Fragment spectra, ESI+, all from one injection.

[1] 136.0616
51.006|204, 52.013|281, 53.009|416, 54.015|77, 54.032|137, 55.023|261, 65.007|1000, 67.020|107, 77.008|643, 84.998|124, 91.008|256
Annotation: Ion formula probably C5H6N5+. A better scan would help confirm this. Much of the strong signal is not assigned to this ion. RT = 1.2 min

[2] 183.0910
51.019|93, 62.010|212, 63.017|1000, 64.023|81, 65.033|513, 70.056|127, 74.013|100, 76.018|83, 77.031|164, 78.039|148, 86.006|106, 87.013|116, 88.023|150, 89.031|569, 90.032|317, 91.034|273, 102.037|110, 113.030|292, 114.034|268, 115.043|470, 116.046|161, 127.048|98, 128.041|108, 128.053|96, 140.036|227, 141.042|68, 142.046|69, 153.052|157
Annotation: Ion formula C12H11N2+; adduct and structure open. A better scan would help confirm this. Much of the strong signal is not assigned to this ion. RT = 1.2 min

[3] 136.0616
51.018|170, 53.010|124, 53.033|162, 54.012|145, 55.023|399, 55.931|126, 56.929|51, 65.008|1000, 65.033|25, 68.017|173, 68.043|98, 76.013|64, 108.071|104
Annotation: Ion formula probably C5H6N5+. A better scan would help confirm this. Much of the strong signal is not assigned to this ion. RT = 1.2 min

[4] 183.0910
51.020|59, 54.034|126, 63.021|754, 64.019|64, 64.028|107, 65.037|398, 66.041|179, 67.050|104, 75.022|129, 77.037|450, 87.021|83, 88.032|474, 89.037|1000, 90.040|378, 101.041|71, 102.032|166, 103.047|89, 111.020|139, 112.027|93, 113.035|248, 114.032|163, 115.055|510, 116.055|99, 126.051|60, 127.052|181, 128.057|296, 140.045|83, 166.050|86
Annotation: Peaks explained: 115.055 C9H7+, 89.037 C7H5+, 77.037 C6H5+, 63.021 C5H3+. [M+H]+ of C12H10N2; best candidate, uncertain: Harman, Cc1nccc2c1[nH]c1ccccc12. RT = 1.2 min.
Possible structures for C12H10N2 [M+H]+ (probability): Harman, Cc1nccc2c1[nH]c1ccccc12, p=0.52 | Marinoquinoline A, Cc1nc2ccccc2c2cc[nH]c12, p=0.03 | other, p=0.45

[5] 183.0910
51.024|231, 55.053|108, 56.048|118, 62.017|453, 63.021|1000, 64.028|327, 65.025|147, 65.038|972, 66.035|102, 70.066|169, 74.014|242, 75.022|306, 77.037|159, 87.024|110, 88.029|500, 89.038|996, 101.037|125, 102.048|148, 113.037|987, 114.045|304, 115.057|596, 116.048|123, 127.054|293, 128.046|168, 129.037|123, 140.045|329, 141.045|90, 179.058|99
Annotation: [M+H]+ of C12H10N2; best candidate, uncertain: Harman, Cc1nccc2c1[nH]c1ccccc12. RT = 1.2 min.
Possible structures for C12H10N2 [M+H]+ (probability): Harman, Cc1nccc2c1[nH]c1ccccc12, p=0.52 | Marinoquinoline A, Cc1nc2ccccc2c2cc[nH]c12, p=0.03 | other, p=0.45

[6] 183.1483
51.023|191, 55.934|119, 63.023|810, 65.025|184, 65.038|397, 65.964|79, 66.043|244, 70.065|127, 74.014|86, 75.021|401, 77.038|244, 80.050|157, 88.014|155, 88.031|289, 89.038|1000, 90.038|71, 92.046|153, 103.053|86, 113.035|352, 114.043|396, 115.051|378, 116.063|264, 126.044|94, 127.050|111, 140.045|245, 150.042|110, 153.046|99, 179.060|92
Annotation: Likely formula C10H18N2O ([M+H]+, ion C10H19N2O+). A better scan would help confirm this. RT = 1.2 min

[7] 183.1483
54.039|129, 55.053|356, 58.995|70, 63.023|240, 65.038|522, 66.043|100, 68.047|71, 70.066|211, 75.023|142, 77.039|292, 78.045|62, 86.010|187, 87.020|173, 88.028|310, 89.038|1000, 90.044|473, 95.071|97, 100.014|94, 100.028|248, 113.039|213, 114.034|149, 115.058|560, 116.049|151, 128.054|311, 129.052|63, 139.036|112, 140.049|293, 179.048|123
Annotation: Ion formula probably C10H19N2O+. A better scan would help confirm this. Much of the strong signal is not assigned to this ion. RT = 1.2 min

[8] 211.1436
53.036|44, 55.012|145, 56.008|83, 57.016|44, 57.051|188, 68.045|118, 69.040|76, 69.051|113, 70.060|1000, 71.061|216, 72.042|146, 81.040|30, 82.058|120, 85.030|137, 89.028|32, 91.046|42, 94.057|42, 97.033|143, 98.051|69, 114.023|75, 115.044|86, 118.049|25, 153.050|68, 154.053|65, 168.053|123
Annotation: Ion formula C11H19N2O2+; adduct and structure open. A better scan would help confirm this. Much of the strong signal is not assigned to this ion. RT = 1.2 min

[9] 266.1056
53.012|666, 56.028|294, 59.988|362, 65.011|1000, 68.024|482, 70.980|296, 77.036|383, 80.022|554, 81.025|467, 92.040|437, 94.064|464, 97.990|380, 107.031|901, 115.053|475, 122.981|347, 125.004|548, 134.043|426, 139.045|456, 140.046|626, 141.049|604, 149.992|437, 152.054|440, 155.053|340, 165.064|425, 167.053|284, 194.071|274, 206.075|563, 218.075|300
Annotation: By mass alone: 80.022 C3H2N3+, 53.012 C2HN2+. RT = 1.3 min

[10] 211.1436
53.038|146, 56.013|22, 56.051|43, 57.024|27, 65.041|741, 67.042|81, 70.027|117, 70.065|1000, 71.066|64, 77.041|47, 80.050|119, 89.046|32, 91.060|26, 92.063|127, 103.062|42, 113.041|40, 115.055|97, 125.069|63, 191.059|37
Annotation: Fragments: 70.065 C4H8N+, 53.038 C4H5+. Likely formula C11H18N2O2 ([M+H]+, ion C11H19N2O2+). RT = 1.3 min

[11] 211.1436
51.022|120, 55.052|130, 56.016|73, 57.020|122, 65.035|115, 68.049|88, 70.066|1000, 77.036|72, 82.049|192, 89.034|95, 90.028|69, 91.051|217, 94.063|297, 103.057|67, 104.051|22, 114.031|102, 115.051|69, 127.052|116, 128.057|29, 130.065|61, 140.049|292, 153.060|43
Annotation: Assigned ions: 91.051 C2H7N2O2+, 70.066 C4H8N+. Likely formula C11H18N2O2 ([M+H]+, ion C11H19N2O2+). RT = 1.3 min

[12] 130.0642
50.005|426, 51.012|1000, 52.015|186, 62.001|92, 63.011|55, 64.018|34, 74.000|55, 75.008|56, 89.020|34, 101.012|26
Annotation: Ion formula probably C9H8N+. Much of the strong signal is not assigned to this ion. RT = 1.4 min

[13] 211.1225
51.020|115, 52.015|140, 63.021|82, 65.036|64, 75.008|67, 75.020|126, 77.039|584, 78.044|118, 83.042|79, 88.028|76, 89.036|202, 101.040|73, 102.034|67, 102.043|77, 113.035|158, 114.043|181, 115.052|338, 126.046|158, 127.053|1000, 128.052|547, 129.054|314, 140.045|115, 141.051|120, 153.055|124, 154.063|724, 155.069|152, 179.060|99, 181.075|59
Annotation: Ion formula probably C14H15N2+. A better scan would help confirm this. Much of the strong signal is not assigned to this ion. RT = 1.4 min

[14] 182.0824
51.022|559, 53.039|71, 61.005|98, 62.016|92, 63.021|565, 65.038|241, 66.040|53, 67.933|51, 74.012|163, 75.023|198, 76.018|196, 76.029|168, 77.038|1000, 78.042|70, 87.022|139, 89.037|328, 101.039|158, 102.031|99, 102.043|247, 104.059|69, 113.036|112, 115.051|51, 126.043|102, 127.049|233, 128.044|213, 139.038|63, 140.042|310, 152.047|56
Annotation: By mass alone: 65.038 C5H5+, 53.039 C4H5+. RT = 1.4 min

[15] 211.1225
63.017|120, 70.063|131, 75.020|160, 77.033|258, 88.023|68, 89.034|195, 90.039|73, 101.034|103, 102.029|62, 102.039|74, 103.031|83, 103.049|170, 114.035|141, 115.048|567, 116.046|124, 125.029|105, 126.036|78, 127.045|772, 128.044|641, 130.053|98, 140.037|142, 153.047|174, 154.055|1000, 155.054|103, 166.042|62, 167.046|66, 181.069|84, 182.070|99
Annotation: Ion formula probably C14H15N2+. A better scan would help confirm this. Much of the strong signal is not assigned to this ion. RT = 1.4 min

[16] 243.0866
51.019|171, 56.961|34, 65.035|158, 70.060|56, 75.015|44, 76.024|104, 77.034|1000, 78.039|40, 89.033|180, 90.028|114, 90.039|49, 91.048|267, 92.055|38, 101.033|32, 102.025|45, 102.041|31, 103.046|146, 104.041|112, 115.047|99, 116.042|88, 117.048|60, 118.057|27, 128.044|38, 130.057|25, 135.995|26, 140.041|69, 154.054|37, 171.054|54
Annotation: Likely lumichrome, Cc1cc2nc3[nH]c(=O)[nH]c(=O)c3nc2cc1C (C12H10N4O2, [M+H]+). A better scan would help confirm this. RT = 1.4 min.
Possible structures for C12H10N4O2 [M+H]+ (probability): lumichrome, Cc1cc2nc3[nH]c(=O)[nH]c(=O)c3nc2cc1C, p=0.72 | 6,9-dimethyl-1H-benzo[g]pteridine-2,4-dione, Cc1ccc(C)c2nc3c(=O)[nH]c(=O)[nH]c3nc12, p=0.03 | other, p=0.25

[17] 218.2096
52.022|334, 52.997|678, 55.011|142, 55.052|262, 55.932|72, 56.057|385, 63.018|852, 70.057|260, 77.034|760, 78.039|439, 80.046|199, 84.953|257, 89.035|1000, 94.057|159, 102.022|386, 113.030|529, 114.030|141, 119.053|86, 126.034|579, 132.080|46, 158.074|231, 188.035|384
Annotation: Ion formula probably C12H28NO2+. A better scan would help confirm this. Much of the strong signal is not assigned to this ion. RT = 1.4 min

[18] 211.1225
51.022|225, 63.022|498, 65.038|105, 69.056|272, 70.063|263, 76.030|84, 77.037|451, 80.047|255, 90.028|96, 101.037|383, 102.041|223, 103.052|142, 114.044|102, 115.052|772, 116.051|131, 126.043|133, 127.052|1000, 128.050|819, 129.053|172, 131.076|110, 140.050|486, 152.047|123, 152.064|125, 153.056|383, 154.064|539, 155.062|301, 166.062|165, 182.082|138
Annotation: Likely formula C14H14N2 ([M+H]+, ion C14H15N2+). A better scan would help confirm this. RT = 1.4 min.
Possible structures for C14H14N2 [M+H]+ (probability): 1-propyl-9H-pyrido[3,4-b]indole, CCCc1nccc2c1[nH]c1ccccc12, p=0.37 | other, p=0.63

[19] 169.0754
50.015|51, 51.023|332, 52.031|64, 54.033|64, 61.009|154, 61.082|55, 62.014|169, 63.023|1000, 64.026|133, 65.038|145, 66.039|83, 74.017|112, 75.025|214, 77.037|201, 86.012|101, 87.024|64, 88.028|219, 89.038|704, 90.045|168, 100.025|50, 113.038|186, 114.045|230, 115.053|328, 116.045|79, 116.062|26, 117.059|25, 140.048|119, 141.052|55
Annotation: [M+H]+ of C11H8N2; best candidate, uncertain: Norharman, c1ccc2c(c1)[nH]c1cnccc12. RT = 1.5 min.
Possible structures for C11H8N2 [M+H]+ (probability): Norharman, c1ccc2c(c1)[nH]c1cnccc12, p=0.53 | C1=Cc2c[nH]c3cccc(c23)C=N1, p=0.04 | other, p=0.43

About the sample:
Species: Antarctic bacteria
Acquired on: Agilent QTOF
Study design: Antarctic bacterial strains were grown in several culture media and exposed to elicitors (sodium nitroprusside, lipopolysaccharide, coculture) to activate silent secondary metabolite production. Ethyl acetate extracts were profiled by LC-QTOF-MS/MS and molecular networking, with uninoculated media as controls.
Sample metadata: medium: M2
Dataset: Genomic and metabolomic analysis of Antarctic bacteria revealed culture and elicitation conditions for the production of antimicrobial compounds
